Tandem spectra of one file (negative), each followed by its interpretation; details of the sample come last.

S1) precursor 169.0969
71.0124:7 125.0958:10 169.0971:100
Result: Composition C8H13N2O2-; not identified further. A better scan would help confirm this. Observed at 14.8 min. Collision energy 35.

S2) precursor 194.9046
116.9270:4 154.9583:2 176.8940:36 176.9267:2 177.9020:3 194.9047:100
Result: Reads as inorganic or metal-containing ion. Observed at 15.4 min. Collision energy 35.

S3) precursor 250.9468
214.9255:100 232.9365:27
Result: Reads as inorganic or metal-containing ion. Observed at 14.7 min. Collision energy 35.

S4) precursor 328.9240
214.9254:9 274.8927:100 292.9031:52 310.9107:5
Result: Reads as inorganic or metal-containing ion. Observed at 15.2 min. Collision energy 35.

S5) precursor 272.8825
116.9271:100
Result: Reads as inorganic or metal-containing ion. Observed at 14.8 min. Collision energy 40.

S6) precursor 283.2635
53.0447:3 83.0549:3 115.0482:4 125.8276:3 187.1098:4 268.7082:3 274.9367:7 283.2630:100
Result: Ion formula probably C18H35O2-. Observed at 15.3 min. Collision energy 40.

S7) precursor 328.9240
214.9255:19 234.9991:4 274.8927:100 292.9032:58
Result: Reads as inorganic or metal-containing ion. Observed at 14.8 min. Collision energy 35.

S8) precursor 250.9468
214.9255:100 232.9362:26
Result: Reads as inorganic or metal-containing ion. Observed at 15.2 min. Collision energy 35.

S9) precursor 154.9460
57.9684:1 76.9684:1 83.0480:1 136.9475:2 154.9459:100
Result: Reads as inorganic or metal-containing ion. Observed at 14.5 min. Collision energy 35.

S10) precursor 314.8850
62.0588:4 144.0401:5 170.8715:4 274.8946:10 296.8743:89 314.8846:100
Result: Reads as inorganic or metal-containing ion. Observed at 15.4 min. Collision energy 35.

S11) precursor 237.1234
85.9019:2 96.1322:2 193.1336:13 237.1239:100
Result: Composition C12H17N2O3-; not identified further. A better scan would help confirm this. Observed at 14.6 min. Collision energy 35.

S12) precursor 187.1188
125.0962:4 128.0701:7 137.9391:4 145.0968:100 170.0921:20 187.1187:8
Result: C7H15N4O2-; most likely C7H16N4O2 as [M-H]-. No structure assigned. Observed at 14.8 min. Collision energy 35.

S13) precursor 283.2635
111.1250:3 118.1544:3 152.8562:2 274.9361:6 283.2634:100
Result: Composition C18H35O2-; not identified further. Observed at 14.9 min. Collision energy 35.

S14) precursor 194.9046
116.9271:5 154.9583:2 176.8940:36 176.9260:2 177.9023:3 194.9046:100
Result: Reads as inorganic or metal-containing ion. Observed at 15.0 min. Collision energy 35.

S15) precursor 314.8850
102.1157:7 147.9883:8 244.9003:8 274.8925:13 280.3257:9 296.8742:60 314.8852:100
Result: Reads as inorganic or metal-containing ion. Observed at 15.0 min. Collision energy 40.

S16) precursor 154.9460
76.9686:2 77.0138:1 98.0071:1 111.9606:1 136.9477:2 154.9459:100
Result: Reads as inorganic or metal-containing ion. Observed at 15.0 min. Collision energy 35.

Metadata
Source: Mus musculus
MS platform: Thermo Q Exactive Orbitrap
Study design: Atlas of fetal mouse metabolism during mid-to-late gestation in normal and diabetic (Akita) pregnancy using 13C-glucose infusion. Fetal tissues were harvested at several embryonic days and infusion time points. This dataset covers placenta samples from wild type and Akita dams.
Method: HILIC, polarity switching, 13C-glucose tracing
Material: placenta
Genotype: wild type
Sample: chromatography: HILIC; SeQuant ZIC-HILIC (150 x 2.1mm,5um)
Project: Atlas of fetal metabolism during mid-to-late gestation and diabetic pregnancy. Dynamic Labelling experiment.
